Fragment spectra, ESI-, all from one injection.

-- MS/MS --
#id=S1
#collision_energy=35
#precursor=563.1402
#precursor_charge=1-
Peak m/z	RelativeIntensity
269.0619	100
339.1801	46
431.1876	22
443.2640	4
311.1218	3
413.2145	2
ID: Likely formula C26H28O14 ([M-H]-, ion C26H27O14-). This scan alone may not settle the call. It comes off at 3754 s.
Possible structures for C26H28O14 [M-H]- (probability): Apiin, O=c1cc(-c2ccc(O)cc2)oc2cc(OC3OC(CO)C(O)C(O)C3OC3OCC(O)(CO)C3O)cc(O)c12: 30% | O=c1cc(-c2ccc(O)cc2)oc2cc(OC3OC(CO)C(OC4OCC(O)(CO)C4O)C(O)C3O)cc(O)c12: 4% | O=c1cc(-c2ccc(OC3OC(CO)C(OC4OC(CO)C(O)C4O)C(O)C3O)cc2)oc2cc(O)cc(O)c12: 3% | other: 63%

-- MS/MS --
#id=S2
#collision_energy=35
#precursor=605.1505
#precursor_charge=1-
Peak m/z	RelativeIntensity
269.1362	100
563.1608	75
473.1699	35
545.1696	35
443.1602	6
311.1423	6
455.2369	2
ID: Tentative composition C28H29O15-. This scan alone may not settle the call. It comes off at 3762 s.

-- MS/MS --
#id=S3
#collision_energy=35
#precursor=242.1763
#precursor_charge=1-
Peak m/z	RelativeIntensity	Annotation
225.1497	100	C13H21O3- (NH3 lost)
181.1109	82	C10H15NO2-•
224.5094	14
ID: Tentative composition C13H24NO3-. This scan alone may not settle the call. It comes off at 3762 s.

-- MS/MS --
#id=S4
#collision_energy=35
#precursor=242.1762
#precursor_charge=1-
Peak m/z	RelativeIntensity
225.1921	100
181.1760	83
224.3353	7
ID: Tentative composition C13H24NO3-. This scan alone may not settle the call. Much of the strong signal is not assigned to this ion. It comes off at 3764 s.

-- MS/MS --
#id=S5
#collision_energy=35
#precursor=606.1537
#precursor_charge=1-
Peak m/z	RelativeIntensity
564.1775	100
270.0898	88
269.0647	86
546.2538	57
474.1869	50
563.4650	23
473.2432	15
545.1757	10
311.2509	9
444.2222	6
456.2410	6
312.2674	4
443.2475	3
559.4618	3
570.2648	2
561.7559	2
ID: Tentative composition C28H29O15-. What was isolated is the M+1 isotope of that ion. It comes off at 3766 s.

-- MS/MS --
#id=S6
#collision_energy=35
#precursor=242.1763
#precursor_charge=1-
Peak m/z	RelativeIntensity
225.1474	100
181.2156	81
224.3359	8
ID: Tentative composition C13H24NO3-. It comes off at 3767 s.

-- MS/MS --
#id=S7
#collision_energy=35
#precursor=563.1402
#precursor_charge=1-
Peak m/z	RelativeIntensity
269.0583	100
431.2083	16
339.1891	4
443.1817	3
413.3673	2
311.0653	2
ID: Tentative composition C26H27O14-. This scan alone may not settle the call. It comes off at 3777 s.

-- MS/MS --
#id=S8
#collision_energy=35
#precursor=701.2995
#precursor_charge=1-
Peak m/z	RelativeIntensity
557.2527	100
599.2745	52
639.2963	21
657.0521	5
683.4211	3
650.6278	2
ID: Candidate ion formulas, none certain: C39H46N2O8P- (score 0.10, explains 64%). It comes off at 3785 s.

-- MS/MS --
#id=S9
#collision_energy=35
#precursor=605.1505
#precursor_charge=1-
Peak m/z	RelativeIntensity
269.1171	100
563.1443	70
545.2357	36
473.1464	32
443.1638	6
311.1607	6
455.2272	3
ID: Tentative composition C28H29O15-. This scan alone may not settle the call. It comes off at 3790 s.

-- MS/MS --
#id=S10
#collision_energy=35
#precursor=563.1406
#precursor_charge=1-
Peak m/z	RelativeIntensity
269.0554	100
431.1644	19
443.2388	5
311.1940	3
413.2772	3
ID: Ion formula C26H27O14-; adduct and structure open. This scan alone may not settle the call. Much of the strong signal is not assigned to this ion. It comes off at 3808 s.

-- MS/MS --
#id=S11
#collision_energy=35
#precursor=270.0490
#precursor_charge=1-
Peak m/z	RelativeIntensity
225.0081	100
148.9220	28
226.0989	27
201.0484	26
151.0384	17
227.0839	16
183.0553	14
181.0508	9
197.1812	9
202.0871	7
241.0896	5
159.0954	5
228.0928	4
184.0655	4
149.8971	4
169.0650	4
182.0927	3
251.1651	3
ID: Tentative composition C15H9O5-. What was isolated is the M+1 isotope of that ion. It comes off at 3812 s.

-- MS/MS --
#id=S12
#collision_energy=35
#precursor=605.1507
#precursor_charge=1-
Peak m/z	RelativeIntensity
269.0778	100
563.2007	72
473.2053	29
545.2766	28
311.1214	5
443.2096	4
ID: Tentative composition C28H29O15-. This scan alone may not settle the call. Much of the strong signal is not assigned to this ion. It comes off at 3815 s.

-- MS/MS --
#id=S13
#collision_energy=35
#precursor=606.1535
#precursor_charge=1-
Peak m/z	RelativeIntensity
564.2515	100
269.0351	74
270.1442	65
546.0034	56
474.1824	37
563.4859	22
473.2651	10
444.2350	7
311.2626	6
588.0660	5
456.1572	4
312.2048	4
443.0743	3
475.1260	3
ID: Tentative composition C28H29O15-. What was isolated is the M+1 isotope of that ion. It comes off at 3818 s.

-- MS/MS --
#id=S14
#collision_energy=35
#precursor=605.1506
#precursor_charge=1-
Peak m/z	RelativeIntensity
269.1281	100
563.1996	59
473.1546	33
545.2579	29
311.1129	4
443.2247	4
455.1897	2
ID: Tentative composition C28H29O15-. This scan alone may not settle the call. Much of the strong signal is not assigned to this ion. It comes off at 3846 s.

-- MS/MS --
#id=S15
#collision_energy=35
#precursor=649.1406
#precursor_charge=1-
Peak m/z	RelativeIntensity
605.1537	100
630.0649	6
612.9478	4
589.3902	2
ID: Candidate ion formulas, none certain: C29H29O17- (score 0.69, explains 42%). The first would be C29H30O17 as [M-H]-. It comes off at 3863 s.

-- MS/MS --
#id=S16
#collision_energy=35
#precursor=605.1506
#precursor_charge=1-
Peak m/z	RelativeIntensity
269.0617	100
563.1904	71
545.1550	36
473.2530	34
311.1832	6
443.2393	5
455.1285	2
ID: Tentative composition C28H29O15-. This scan alone may not settle the call. It comes off at 3869 s.

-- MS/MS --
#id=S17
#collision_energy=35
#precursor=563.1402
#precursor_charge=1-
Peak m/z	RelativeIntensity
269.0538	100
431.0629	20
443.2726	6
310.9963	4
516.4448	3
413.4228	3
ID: Tentative composition C26H27O14-. This scan alone may not settle the call. It comes off at 3878 s.

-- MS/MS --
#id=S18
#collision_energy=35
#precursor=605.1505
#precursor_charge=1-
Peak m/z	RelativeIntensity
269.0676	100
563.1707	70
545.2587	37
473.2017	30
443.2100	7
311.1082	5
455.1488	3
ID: Tentative composition C28H29O15-. Much of the strong signal is not assigned to this ion. It comes off at 3900 s.

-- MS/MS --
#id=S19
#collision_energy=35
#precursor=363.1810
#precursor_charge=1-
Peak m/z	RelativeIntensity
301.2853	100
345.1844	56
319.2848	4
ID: Tentative composition C20H27O6-. Much of the strong signal is not assigned to this ion. It comes off at 3903 s.

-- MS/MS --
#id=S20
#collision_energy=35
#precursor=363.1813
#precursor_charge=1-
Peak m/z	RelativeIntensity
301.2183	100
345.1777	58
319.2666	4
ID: Tentative composition C20H27O6-. Much of the strong signal is not assigned to this ion. It comes off at 3905 s.

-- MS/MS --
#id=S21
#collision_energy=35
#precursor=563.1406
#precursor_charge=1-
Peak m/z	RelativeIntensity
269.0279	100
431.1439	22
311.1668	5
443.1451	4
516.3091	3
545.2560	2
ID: Ion formula C26H27O14-; adduct and structure open. This scan alone may not settle the call. It comes off at 3910 s.

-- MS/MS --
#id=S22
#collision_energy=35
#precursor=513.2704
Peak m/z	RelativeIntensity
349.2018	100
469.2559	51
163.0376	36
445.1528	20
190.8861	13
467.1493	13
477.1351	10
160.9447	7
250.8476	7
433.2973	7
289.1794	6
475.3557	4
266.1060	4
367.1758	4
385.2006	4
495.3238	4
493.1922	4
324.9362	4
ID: Tentative composition C26H41O10-. Much of the strong signal is not assigned to this ion. It comes off at 3910 s.

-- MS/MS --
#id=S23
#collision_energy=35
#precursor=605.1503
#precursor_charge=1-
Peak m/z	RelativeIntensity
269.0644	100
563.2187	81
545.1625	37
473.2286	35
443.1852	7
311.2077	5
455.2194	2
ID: Tentative composition C28H29O15-. This scan alone may not settle the call. It comes off at 3926 s.

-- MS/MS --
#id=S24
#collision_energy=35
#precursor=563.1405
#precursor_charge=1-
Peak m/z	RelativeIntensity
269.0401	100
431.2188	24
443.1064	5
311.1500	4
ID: Ion formula C26H27O14-; adduct and structure open. This scan alone may not settle the call. It comes off at 3947 s.
Possible structures for C26H28O14 [M-H]- (probability): Apiin, O=c1cc(-c2ccc(O)cc2)oc2cc(OC3OC(CO)C(O)C(O)C3OC3OCC(O)(CO)C3O)cc(O)c12: 12% | O=c1cc(-c2ccc(O)cc2)oc2cc(OC3OC(CO)C(OC4OCC(O)(CO)C4O)C(O)C3O)cc(O)c12: 3% | other: 85%

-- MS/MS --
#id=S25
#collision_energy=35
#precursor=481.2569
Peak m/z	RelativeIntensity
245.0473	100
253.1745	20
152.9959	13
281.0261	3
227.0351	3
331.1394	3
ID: Ion formula C22H42O9P-; adduct and structure open. This scan alone may not settle the call. It comes off at 3947 s.

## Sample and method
Listed for the study as a whole: Petroselinum crispum, blank sample
MS platform: LTQ-FT (Thermo Fisher Scientific)
Sample: treatment: greenhouse grown; tissue: shoot; organism: Petroselinum crispum; cultivar: Paramount
Title: LC-MS analysis of parsley
Accession: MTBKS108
